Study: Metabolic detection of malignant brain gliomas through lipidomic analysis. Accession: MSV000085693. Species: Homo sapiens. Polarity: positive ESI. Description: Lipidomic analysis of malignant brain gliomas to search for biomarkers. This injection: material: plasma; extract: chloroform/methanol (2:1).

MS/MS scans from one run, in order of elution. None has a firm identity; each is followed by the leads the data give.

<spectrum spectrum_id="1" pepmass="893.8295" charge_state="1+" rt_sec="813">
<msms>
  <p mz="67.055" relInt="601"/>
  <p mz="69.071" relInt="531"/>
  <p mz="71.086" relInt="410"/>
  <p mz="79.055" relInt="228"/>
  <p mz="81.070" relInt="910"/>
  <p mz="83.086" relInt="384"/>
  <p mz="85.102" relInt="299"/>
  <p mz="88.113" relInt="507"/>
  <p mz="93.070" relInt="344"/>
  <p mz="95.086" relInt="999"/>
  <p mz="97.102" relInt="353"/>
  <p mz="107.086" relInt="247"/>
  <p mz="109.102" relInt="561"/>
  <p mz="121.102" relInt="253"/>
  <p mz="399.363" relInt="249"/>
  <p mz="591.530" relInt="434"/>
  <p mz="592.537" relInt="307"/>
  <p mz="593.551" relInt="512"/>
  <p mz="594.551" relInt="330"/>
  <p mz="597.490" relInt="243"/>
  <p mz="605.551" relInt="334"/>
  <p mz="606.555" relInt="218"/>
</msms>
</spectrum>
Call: The ion is C56H110NO6+. Likely class: Glycerolipids. The selected precursor is its M+1 isotope peak. Confidence 0.94.

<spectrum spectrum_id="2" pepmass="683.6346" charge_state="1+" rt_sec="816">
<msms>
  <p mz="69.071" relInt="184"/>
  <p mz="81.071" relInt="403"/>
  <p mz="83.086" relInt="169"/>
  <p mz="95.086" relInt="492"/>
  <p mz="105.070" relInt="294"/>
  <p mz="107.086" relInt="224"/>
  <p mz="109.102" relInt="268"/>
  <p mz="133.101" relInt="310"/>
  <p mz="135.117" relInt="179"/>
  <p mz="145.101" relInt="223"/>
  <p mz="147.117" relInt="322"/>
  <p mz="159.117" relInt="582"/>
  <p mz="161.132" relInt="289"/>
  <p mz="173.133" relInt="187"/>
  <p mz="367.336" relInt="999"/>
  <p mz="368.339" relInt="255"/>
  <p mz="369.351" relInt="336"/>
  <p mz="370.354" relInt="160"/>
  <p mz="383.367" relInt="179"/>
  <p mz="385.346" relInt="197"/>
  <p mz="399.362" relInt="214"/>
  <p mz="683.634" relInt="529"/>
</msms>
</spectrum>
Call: Ion formula probably C46H83O3+. Another ion of the same compound would help confirm this. Confidence 0.86.
Assigned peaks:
- 69.071 C5H9+
- 81.071 C6H9+
- 83.086 C6H11+
- 95.086 C7H11+
- 105.070 C8H9+
- 107.086 C8H11+
- 109.102 C8H13+
- 133.101 C10H13+
- 135.117 C10H15+
- 145.101 C11H13+
- 147.117 C11H15+
- 159.117 C12H15+
- 161.132 C12H17+
- 173.133 C13H17+
- 367.336 C27H43+
- 369.351 C27H45+
- 383.367 C28H47+
- 385.346 C27H45O+
- 399.362 C28H47O+
- 683.634 precursor

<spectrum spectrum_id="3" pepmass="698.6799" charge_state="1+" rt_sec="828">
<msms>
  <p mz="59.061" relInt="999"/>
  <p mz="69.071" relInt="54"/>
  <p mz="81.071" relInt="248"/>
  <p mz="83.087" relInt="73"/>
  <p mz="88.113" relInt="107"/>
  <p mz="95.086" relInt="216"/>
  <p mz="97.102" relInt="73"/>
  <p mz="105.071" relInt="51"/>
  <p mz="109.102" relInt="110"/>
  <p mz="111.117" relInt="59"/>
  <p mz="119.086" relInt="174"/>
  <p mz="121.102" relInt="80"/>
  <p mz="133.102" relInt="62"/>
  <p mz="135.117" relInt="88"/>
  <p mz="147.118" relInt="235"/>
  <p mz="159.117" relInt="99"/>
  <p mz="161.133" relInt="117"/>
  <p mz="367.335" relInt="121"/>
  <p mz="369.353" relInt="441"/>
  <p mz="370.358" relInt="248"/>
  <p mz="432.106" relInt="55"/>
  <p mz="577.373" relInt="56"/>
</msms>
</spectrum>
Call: Small ions: 161.133 C12H17+, 159.117 C12H15+, 147.118 C11H15+, 135.117 C10H15+, 133.102 C10H13+, 121.102 C9H13+, 119.086 C9H11+, 111.117 C8H15+, 109.102 C8H13+, 105.071 C8H9+, 97.102 C7H13+, 95.086 C7H11+, 88.113 C5H14N+, 81.071 C6H9+, 69.071 C5H9+, 59.061 C2H7N2+.

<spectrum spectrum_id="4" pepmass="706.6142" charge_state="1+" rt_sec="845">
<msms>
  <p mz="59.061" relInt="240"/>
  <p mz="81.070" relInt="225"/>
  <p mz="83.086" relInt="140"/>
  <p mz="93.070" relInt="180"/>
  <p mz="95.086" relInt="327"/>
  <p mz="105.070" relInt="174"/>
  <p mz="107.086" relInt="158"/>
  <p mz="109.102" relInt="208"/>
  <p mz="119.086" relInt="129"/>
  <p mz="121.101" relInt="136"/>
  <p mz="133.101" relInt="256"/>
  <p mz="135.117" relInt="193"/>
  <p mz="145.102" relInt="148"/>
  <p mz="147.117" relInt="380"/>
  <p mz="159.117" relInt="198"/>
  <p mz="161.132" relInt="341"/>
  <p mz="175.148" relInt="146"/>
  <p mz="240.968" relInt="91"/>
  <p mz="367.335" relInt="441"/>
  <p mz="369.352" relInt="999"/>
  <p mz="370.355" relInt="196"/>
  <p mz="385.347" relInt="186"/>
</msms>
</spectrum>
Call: Small ions: 161.132 C12H17+, 159.117 C12H15+, 147.117 C11H15+, 145.102 C11H13+, 135.117 C10H15+, 133.101 C10H13+, 121.101 C9H13+, 119.086 C9H11+, 109.102 C8H13+, 107.086 C8H11+, 105.070 C8H9+, 95.086 C7H11+, 93.070 C7H9+, 83.086 C6H11+, 81.070 C6H9+, 59.061 C2H7N2+.

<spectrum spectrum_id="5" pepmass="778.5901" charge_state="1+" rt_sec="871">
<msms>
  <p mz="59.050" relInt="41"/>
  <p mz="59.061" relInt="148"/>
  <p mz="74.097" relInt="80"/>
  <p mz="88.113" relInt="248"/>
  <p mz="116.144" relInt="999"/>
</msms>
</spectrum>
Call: Small ions: 116.144 C7H18N+, 88.113 C5H14N+, 74.097 C4H12N+, 59.061 C2H7N2+.

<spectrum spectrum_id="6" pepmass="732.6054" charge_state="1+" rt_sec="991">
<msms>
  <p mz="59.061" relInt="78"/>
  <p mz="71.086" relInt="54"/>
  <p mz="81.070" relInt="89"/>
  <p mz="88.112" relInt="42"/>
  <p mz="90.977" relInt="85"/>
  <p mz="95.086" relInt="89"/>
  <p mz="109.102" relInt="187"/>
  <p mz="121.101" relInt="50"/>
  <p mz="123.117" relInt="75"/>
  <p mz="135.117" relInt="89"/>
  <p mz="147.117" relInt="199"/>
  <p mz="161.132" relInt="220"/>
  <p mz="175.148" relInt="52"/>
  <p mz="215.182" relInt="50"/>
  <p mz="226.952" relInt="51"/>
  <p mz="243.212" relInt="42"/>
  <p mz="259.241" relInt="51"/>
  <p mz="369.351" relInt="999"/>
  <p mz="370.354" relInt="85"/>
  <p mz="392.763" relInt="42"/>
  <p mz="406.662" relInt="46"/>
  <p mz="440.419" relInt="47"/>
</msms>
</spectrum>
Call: Small ions: 161.132 C12H17+, 147.117 C11H15+, 135.117 C10H15+, 123.117 C9H15+, 121.101 C9H13+, 109.102 C8H13+, 95.086 C7H11+, 81.070 C6H9+, 71.086 C5H11+, 59.061 C2H7N2+.
